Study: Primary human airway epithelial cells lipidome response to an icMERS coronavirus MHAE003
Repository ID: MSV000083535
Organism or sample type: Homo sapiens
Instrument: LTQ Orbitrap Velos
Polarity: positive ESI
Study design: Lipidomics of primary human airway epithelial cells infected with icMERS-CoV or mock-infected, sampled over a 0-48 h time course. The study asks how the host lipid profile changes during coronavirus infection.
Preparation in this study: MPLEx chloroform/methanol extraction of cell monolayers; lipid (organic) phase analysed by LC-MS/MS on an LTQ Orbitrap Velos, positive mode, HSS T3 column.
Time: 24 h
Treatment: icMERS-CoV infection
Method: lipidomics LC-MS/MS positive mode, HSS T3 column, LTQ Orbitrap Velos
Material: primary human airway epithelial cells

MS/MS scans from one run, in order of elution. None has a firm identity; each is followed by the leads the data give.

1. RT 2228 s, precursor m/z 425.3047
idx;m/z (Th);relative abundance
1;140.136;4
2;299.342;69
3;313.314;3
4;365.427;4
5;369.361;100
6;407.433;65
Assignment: Ion formula C28H41O3+; adduct and structure open. A better scan would help confirm this. Much of the strong signal is not assigned to this ion.

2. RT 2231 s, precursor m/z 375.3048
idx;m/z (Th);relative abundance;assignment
1;207.117;64;C16H15+ (loss of C12H24)
2;263.179;24;C20H23+ (loss of C8H16)
3;319.242;8;C24H31+ (loss of C4H8)
4;360.281;6;
5;375.304;100;C28H39+ precursor
Assignment: Best ion formula, uncertain: C28H39+. Confidence 0.75.

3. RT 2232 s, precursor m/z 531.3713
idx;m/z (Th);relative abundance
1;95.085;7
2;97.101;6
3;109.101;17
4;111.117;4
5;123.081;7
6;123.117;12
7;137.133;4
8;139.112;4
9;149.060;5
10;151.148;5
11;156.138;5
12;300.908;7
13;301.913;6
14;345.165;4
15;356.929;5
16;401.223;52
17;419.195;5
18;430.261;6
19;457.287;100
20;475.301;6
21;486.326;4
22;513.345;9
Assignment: Small ions: 151.148 C11H19+, 123.117 C9H15+, 123.081 C8H11O+, 109.101 C8H13+, 97.101 C7H13+, 95.085 C7H11+.

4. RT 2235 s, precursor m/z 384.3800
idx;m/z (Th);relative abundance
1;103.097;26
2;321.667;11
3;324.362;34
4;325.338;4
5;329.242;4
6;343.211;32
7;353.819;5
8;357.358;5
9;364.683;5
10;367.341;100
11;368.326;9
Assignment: Best ion formula, uncertain: C24H50NO2+. A better scan would help confirm this.

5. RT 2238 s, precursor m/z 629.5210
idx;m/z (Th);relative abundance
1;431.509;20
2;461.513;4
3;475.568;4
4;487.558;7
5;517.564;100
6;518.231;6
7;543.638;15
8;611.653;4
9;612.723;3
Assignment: Reads as inorganic or metal-containing ion. A better scan would help confirm this. Confidence 0.78.

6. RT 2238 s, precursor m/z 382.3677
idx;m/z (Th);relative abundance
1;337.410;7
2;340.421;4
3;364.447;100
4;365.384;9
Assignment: Best ion formula, uncertain: C24H48NO2+. Much of the strong signal is not assigned to this ion.

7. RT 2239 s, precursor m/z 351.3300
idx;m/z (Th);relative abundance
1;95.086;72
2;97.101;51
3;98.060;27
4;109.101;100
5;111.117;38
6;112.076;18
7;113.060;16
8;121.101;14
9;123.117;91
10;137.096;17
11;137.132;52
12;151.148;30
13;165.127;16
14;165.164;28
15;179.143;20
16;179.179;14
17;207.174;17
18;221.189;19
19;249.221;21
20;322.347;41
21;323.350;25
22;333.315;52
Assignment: Small ions: 151.148 C11H19+, 137.132 C10H17+, 123.117 C9H15+, 121.101 C9H13+, 111.117 C8H15+, 109.101 C8H13+, 97.101 C7H13+, 95.086 C7H11+.

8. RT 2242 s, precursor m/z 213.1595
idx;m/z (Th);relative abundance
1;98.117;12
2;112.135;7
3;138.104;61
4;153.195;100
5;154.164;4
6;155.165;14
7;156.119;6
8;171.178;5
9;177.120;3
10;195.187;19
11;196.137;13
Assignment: Best ion formula, uncertain: C11H21N2O2+. Much of the strong signal is not assigned to this ion.

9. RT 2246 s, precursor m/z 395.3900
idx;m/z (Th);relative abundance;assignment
1;95.086;55;C7H11+
2;97.101;56;C7H13+
3;99.080;7;C6H11O+
4;107.086;13;C8H11+
5;109.101;100;C8H13+
6;111.080;9;C7H11O+
7;111.117;50;C8H15+
8;121.101;21;C9H13+
9;123.117;87;C9H15+
10;125.132;19;C9H17+
11;127.112;16;C8H15O+
12;135.117;21;C10H15+
13;137.132;44;C10H17+
14;149.132;31;C11H17+
15;151.148;42;C11H19+
16;163.148;14;C12H19+
17;165.164;20;C12H21+
18;177.164;11;C13H21+
19;191.179;22;C14H23+
20;339.208;8;
21;339.270;10;
22;377.379;12;C26H49O+ (loss of H2O)
Assignment: Likely formula C26H50O2 ([M+H]+, ion C26H51O2+). Confidence 0.80.

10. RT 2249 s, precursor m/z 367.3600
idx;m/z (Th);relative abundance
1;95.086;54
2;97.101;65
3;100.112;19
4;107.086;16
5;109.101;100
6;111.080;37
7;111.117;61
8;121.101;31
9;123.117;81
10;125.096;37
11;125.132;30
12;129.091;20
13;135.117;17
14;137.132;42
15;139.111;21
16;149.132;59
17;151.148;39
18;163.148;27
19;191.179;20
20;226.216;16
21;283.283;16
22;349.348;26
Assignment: Small ions: 163.148 C12H19+, 151.148 C11H19+, 149.132 C11H17+, 137.132 C10H17+, 135.117 C10H15+, 125.132 C9H17+, 123.117 C9H15+, 121.101 C9H13+, 111.117 C8H15+, 109.101 C8H13+, 107.086 C8H11+, 100.112 C6H14N+, 97.101 C7H13+, 95.086 C7H11+.

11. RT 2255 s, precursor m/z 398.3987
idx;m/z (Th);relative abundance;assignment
1;97.101;6;C7H13+
2;99.081;6;C6H11O+
3;101.060;5;C5H9O2+
4;109.101;3;
5;111.044;23;
6;183.175;3;C12H23O+
7;213.054;3;
8;268.299;5;C18H38N+ (loss of C7H14O2)
9;270.315;53;C18H40N+ (loss of C7H12O2)
10;282.314;4;C19H40N+ (loss of C6H12O2)
11;298.309;4;C19H40NO+ (loss of C6H12O)
12;327.229;3;
13;338.245;8;
14;338.341;11;C22H44NO+ (loss of C3H8O)
15;340.322;4;C21H42NO2+ (loss of C4H10)
16;350.378;9;C24H48N+ (loss of CH4O2)
17;352.357;10;C23H46NO+ (loss of C2H6O)
18;355.374;5;
19;356.254;4;
20;368.389;84;C24H50NO+ (loss of CH2O)
21;380.384;18;
22;398.400;100;C25H52NO2+ precursor
Assignment: Likely formula C25H51NO2 ([M+H]+, ion C25H52NO2+). Confidence 0.76.

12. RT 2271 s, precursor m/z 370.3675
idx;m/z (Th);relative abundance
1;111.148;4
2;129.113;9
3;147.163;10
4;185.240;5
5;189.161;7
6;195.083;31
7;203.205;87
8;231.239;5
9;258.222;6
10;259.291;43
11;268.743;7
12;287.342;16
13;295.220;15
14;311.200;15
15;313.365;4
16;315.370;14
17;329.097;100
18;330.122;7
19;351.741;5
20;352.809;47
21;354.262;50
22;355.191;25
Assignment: Best ion formula, uncertain: C23H48NO2+. Much of the strong signal is not assigned to this ion.

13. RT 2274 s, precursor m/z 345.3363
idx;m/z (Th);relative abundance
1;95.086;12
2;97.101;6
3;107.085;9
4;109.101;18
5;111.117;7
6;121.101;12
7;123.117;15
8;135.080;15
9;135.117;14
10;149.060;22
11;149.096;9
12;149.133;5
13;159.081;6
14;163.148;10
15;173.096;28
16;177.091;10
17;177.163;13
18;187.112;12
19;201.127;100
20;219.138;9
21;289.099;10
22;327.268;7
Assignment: Best ion formula, uncertain: C21H45O3+. A better scan would help confirm this.

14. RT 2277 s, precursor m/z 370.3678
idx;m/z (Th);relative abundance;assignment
1;100.039;8;
2;104.071;3;
3;112.076;4;C6H10NO+
4;244.177;3;
5;254.284;3;
6;270.315;5;C18H40N+ (loss of C5H8O2)
7;282.316;9;C19H40N+ (loss of C4H8O2)
8;296.295;13;C19H38NO+ (loss of C4H10O)
9;296.331;8;C20H42N+ (loss of C3H6O2)
10;298.308;3;
11;310.348;7;C21H44N+ (loss of C2H4O2)
12;322.346;3;
13;324.361;4;C22H46N+ (loss of CH2O2)
14;326.341;5;C21H44NO+ (loss of C2H4O)
15;328.357;3;C21H46NO+ (loss of C2H2O)
16;340.358;19;C22H46NO+ (loss of CH2O)
17;350.344;3;
18;352.356;79;C23H46NO+ (loss of H2O)
19;370.370;100;C23H48NO2+ precursor
Assignment: Tentatively 3-hydroxyoctadecanoyl amylamine, CCCCCCCCCCCCCCCC(O)CC(=O)NCCCCC or a related isomer (C23H47NO2, [M+H]+). A better scan would help confirm this. Confidence 0.52.

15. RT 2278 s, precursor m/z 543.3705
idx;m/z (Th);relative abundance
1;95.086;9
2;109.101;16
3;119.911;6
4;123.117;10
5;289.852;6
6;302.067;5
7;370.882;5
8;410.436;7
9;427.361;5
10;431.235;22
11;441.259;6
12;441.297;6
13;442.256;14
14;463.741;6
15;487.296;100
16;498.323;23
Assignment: Small ions: 123.117 C9H15+, 109.101 C8H13+, 95.086 C7H11+.

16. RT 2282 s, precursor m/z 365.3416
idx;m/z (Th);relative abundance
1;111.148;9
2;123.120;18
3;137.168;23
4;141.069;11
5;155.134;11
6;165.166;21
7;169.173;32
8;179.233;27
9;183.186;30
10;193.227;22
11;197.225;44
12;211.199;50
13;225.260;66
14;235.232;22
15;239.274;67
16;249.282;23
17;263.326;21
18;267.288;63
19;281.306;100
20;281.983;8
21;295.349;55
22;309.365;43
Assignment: Ion formula C24H45O2+; adduct and structure open. A better scan would help confirm this. Much of the strong signal is not assigned to this ion.

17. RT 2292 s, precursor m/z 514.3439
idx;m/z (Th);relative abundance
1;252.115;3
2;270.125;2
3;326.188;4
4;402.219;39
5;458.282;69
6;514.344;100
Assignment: Tentative formulas, best first: C31H49NO3P+, score 0.11. Precursor loses C4H8 to 458.282.

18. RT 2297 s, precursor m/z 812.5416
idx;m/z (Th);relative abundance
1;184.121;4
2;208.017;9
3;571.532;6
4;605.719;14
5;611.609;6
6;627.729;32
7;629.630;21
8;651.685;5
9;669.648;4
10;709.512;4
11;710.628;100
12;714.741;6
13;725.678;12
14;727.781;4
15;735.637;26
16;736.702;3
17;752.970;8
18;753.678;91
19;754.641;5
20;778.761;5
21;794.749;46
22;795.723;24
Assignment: Best ion formula, uncertain: C44H79NO10P+. Much of the strong signal is not assigned to this ion.

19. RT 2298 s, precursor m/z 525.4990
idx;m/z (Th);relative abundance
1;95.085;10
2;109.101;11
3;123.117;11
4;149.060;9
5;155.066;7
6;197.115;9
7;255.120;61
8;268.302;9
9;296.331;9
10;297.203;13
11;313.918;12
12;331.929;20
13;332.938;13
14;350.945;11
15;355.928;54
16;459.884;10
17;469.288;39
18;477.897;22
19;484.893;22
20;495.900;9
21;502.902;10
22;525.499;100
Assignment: Small ions: 123.117 C9H15+, 109.101 C8H13+, 95.085 C7H11+.

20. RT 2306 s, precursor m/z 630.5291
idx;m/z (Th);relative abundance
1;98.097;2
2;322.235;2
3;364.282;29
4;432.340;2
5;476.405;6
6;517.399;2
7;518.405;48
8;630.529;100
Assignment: Reads as inorganic or metal-containing ion. A better scan would help confirm this. Confidence 0.78.

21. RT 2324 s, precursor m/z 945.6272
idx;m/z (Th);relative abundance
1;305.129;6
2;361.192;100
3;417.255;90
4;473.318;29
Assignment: Best ion formula, uncertain: C58H91O6P2+. Confidence 0.65.
Structure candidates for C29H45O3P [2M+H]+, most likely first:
  bis(2,4-ditert-butylphenyl) methyl phosphite, COP(Oc1ccc(C(C)(C)C)cc1C(C)(C)C)Oc1ccc(C(C)(C)C)cc1C(C)(C)C 29%
  CC(C)(C)c1ccc(OP(C)(=O)Oc2ccc(C(C)(C)C)cc2C(C)(C)C)c(C(C)(C)C)c1 11%
  other 60%

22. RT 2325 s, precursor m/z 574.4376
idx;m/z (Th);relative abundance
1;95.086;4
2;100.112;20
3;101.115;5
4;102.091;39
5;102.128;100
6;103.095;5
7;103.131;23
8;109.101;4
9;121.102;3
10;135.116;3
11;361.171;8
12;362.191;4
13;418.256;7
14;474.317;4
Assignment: Small ions: 102.128 C6H16N+, 100.112 C6H14N+.
